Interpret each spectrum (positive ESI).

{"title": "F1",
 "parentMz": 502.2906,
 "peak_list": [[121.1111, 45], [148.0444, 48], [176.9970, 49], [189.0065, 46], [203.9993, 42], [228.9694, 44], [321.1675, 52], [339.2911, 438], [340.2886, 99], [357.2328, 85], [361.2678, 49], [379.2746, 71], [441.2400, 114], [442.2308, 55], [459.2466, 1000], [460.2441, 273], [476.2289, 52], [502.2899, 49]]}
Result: Ion C23H46NNaO7P+, likely [M+Na]+ of C23H46NO7P; structure open. Likely class: Glycerophospholipids. Retention 400 s.
Fragment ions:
- 442.2308 = C20H38NNaO6P+ (loss of C3H8O)
- 459.2466 = C21H41NaO7P+ (loss of C2H5N)
- 502.2899 = C23H46NNaO7P+ (precursor)

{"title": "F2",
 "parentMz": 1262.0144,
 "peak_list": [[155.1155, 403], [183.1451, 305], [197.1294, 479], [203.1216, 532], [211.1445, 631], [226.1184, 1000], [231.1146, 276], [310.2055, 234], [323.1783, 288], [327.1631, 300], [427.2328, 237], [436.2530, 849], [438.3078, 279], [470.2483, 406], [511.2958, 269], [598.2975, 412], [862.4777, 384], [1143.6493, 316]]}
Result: No confident formula. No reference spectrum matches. Retention 314 s.

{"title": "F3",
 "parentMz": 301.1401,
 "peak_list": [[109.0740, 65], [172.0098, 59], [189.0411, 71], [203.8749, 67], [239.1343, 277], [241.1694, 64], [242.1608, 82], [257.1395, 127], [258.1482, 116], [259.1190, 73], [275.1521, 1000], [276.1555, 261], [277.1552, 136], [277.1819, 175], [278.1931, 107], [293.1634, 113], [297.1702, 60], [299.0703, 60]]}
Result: Ion formula probably C16H22NaO4+. Another ion of the same compound would help confirm this. Much of the strong signal is not assigned to this ion. Retention 418 s.

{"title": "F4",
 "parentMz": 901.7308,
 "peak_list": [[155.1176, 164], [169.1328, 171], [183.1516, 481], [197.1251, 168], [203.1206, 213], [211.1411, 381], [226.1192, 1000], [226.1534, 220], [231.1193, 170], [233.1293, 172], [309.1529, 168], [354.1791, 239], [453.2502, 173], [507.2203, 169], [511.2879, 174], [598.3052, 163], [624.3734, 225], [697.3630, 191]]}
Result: Low-mass fragments fit 169.1328 C9H17N2O+, 155.1176 C8H15N2O+. No confident formula. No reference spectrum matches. Retention 314 s.

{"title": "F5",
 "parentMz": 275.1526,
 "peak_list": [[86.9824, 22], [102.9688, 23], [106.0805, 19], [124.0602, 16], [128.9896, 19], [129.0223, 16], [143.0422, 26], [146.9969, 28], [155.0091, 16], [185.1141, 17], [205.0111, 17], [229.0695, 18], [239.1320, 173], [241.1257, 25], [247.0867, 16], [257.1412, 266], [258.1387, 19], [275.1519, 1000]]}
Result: Losses from the precursor: H2O to 257.1412, 2 H2O to 239.1320. No confident formula. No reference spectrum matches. Retention 418 s.

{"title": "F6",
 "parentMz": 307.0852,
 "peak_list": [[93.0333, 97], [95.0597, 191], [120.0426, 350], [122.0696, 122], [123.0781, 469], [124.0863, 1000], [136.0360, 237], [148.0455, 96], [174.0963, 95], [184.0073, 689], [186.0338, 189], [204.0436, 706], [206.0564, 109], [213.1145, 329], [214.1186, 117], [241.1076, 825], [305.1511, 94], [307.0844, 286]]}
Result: Likely Cc1cc(C)nc(NS(=O)(=O)c2ccc(NC=O)cc2)n1 (C13H14N4O3S, [M+H]+). Likely class: Benzene and substituted derivatives. Retention 157 s.
Fragment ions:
- 93.0333 = C6H5O+
- 95.0597 = C5H7N2+
- 120.0426 = C5H4N4+•
- 123.0781 = C6H9N3+•
- 124.0863 = C6H10N3+ (*Nc1nc(C)cc(C)n1)
- 186.0338 = C8H10O3S+•
- 204.0436 = C6H10N3O3S+
- 206.0564 = C9H8N3O3+
- 241.1076 = C13H13N4O+ (loss of H2O2S)
- 307.0844 = C13H15N4O3S+ (precursor)
Candidates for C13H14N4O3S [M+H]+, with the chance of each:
- Cc1cc(C)nc(NS(=O)(=O)c2ccc(NC=O)cc2)n1: 0.71
- something else: 0.29

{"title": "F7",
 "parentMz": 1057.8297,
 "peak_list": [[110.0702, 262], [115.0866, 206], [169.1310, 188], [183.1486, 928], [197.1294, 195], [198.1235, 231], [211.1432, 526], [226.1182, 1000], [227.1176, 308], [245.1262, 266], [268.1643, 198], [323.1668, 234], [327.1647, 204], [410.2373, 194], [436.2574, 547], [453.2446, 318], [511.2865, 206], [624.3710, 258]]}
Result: Low-mass fragments fit 115.0866 C5H11N2O+. No confident formula. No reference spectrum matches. Retention 302 s.

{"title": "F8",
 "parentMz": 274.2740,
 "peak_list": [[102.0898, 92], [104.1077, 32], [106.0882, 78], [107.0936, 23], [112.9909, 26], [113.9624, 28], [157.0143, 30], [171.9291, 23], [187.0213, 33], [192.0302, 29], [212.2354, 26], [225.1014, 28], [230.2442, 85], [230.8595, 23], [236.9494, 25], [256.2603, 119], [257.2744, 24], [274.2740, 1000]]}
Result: Ion C16H36NO2+, likely [M+H]+ of C16H35NO2; structure open. Retention 320 s.

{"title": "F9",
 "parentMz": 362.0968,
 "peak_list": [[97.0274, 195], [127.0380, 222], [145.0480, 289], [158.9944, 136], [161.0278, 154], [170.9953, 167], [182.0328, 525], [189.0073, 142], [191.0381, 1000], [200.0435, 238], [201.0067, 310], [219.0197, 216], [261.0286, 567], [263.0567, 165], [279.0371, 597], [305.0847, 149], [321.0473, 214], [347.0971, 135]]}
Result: Losses from the precursor: C6H10O5 to 200.0435, C6H12O6 to 182.0328. No confident formula. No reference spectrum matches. Retention 23 s.

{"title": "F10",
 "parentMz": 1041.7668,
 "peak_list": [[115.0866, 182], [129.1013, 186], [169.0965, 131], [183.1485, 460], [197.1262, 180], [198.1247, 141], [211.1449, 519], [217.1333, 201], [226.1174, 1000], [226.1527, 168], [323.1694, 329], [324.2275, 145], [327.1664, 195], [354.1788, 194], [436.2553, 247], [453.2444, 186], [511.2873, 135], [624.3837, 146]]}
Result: Low-mass fragments fit 169.0965 C8H13N2O2+, 115.0866 C5H11N2O+. No confident formula. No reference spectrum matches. Retention 303 s.

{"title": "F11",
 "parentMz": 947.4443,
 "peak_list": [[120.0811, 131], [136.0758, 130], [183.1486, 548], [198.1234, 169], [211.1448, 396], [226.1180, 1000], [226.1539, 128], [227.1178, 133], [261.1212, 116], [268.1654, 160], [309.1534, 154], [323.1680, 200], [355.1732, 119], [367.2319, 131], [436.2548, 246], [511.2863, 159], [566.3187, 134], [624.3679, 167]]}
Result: Low-mass fragments fit 136.0758 C8H10NO+. No confident formula. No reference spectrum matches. Retention 307 s.

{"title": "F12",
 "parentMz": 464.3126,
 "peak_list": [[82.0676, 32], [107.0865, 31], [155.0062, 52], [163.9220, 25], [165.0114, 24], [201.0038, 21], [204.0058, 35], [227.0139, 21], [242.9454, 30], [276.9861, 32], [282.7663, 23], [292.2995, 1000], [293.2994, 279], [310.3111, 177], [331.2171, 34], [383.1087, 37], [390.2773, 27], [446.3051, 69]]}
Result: A weak lead: LPE O-18:2, C23H46NO6P, [M+H]+. This scan alone may not settle the call. Retention 409 s.
Fragment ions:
- 292.2995 = C20H38N+

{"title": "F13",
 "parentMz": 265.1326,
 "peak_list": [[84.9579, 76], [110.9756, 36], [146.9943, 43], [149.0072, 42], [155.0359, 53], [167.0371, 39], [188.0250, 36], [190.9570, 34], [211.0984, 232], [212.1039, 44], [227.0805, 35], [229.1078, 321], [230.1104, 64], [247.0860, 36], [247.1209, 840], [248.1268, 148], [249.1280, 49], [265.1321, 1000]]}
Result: Ion formula probably C17H17N2O+. This scan alone may not settle the call. Retention 367 s.

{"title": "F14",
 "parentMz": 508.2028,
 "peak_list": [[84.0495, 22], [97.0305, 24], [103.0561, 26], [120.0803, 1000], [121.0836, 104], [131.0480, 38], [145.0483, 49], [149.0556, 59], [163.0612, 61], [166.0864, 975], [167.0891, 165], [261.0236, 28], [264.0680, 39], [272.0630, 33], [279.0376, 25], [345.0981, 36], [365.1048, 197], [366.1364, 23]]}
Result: Low-mass fragments fit 166.0864 C9H12NO2+, 120.0803 C8H10N+. No confident formula. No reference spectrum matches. Retention 29 s.

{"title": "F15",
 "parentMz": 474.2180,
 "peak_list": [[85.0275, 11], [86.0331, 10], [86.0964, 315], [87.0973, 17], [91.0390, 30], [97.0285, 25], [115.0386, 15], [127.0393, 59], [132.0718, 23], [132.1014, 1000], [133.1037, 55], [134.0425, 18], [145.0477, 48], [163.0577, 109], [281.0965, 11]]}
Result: Ion formula probably C18H36NO13+. Another ion of the same compound would help confirm this. Retention 22 s.
Fragment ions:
- 86.0964 = C5H12N+
- 127.0393 = C6H7O3+
- 132.1014 = C6H14NO2+

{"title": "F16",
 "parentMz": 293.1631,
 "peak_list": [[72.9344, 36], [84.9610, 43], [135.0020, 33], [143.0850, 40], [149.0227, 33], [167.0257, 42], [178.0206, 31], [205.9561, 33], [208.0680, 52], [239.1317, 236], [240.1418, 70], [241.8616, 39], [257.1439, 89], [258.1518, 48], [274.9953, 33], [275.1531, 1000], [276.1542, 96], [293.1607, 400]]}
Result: Losses from the precursor: H2O to 275.1531, 3 H2O to 239.1317. No confident formula. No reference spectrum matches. Retention 424 s.

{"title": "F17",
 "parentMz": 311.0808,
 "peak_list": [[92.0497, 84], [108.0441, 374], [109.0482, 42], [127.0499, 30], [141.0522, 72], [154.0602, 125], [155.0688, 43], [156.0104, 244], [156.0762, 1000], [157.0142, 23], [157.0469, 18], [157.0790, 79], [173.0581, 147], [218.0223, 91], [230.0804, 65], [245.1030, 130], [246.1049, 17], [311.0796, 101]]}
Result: Likely Sulfadimethoxine, COc1cc(NS(=O)(=O)c2ccc(N)cc2)nc(OC)n1 (C12H14N4O4S, [M+H]+). Likely class: Benzene and substituted derivatives. Retention 232 s.
Fragment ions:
- 92.0497 = C6H6N+ (*c1ccc(N)cc1)
- 108.0441 = C6H6NO+
- 154.0602 = C6H8N3O2+ (*Nc1cc(OC)nc(OC)n1)
- 156.0104 = C6H6NO2S+ (*S(=O)(=O)c1ccc(N)cc1)
- 156.0762 = C6H10N3O2+ (*Nc1cc(OC)nc(OC)n1)
- 173.0581 = C9H7N3O+•
- 218.0223 = C6H8N3O4S+ (*S(=O)(=O)Nc1cc(OC)nc(OC)n1)
- 245.1030 = C12H13N4O2+ (loss of H2O2S)
- 311.0796 = C12H15N4O4S+ (precursor)
Candidates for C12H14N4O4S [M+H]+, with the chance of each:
- Sulfadimethoxine, COc1cc(NS(=O)(=O)c2ccc(N)cc2)nc(OC)n1: 0.79
- sulphamoprine, COc1cc(OC)nc(NS(=O)(=O)c2ccc(N)cc2)n1: 0.09
- Sulfadoxine, COc1ncnc(NS(=O)(=O)c2ccc(N)cc2)c1OC: 0.05
- something else: 0.07

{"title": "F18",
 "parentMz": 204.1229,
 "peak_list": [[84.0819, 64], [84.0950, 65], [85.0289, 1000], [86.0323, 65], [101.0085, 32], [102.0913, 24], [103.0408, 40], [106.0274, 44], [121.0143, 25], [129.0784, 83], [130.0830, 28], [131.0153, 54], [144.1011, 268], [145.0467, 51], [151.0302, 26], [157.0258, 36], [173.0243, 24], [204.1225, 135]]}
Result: [M]+ of C9H18NO4; best candidate, uncertain: Acetylcarnitine, CC(=O)OC(CC(=O)O)C[N+](C)(C)C. This scan alone may not settle the call. Retention 18 s.
Fragment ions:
- 85.0289 = C4H5O2+
- 144.1011 = C7H14NO2+ (loss of C2H4O2)
- 204.1225 = C9H18NO4+ (precursor)
Candidates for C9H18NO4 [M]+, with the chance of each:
- Acetylcarnitine, CC(=O)OC(CC(=O)O)C[N+](C)(C)C: 0.54
- something else: 0.46

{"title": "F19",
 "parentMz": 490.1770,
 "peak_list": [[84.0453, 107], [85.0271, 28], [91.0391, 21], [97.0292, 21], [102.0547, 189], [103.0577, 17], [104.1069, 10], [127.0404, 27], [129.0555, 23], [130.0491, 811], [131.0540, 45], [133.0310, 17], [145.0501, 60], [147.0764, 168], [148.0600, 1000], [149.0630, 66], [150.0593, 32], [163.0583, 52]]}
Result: Likely magnesium adduct ion: MgC17H30N4O11+. Retention 21 s.

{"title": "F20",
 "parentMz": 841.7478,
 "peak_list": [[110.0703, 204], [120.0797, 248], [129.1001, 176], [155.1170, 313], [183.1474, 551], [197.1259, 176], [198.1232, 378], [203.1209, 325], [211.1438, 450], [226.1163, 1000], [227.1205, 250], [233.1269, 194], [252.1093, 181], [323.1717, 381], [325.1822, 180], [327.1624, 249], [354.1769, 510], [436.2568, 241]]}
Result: No confident formula. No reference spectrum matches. Retention 310 s.

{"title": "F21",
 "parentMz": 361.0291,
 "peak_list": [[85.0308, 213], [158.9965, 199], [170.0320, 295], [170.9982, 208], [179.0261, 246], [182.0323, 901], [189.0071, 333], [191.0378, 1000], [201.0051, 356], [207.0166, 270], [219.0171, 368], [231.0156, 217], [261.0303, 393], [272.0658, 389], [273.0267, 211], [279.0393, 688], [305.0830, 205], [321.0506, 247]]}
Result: Likely calcium adduct ion: CaC15H14N2O4Cl+. Retention 14 s.

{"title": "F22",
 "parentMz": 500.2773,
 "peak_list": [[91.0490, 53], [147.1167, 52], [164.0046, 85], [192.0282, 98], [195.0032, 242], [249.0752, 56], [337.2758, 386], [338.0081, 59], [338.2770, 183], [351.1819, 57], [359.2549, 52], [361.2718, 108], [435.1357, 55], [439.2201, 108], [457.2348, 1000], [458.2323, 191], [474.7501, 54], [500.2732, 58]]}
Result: A weak lead: LPE 20:5, C25H42NO7P, [M+H]+. Retention 376 s.
Fragment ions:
- 147.1167 = C11H15+
- 192.0282 = C9H6NO4+
- 337.2758 = C24H35N+•
- 361.2718 = C23H37O3+
- 457.2348 = C23H38O7P+ (loss of C2H5N)
- 500.2732 = C25H43NO7P+ (precursor)

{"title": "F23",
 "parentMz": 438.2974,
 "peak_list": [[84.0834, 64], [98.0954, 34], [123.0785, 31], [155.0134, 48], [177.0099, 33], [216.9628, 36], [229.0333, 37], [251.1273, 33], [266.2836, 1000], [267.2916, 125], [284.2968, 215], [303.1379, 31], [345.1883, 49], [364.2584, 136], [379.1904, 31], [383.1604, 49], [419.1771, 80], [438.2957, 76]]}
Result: Probably LPE O-16:1, C21H44NO6P, as [M+H]+. This scan alone may not settle the call. Retention 399 s.
Fragment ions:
- 266.2836 = C18H36N+
- 438.2957 = C21H45NO6P+ (precursor)

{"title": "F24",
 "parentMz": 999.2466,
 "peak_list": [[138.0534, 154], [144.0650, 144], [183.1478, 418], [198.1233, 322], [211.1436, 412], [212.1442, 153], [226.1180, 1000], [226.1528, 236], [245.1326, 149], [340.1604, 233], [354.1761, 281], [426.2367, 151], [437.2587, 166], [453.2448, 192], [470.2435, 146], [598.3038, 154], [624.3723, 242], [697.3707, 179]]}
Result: Low-mass fragments fit 144.0650 C6H10NO3+. No confident formula. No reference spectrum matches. Retention 306 s.

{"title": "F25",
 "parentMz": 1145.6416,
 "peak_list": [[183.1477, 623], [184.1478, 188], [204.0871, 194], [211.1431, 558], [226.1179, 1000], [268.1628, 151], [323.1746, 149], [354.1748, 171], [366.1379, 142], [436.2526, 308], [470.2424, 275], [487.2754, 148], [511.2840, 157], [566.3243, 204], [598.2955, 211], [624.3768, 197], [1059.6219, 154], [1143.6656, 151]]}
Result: No confident formula. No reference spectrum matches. Retention 300 s.

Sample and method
Sample origin: Homo sapiens
Mass spectrometer: maXis
Study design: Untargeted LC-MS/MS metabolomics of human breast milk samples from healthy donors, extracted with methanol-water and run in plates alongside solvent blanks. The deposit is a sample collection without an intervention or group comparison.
Material: breast milk
Method: positive ESI, C18 RP-UPLC, maXis Impact, 5 uL injection
Extract: methanol-water (4:1)
Clinical group: healthy
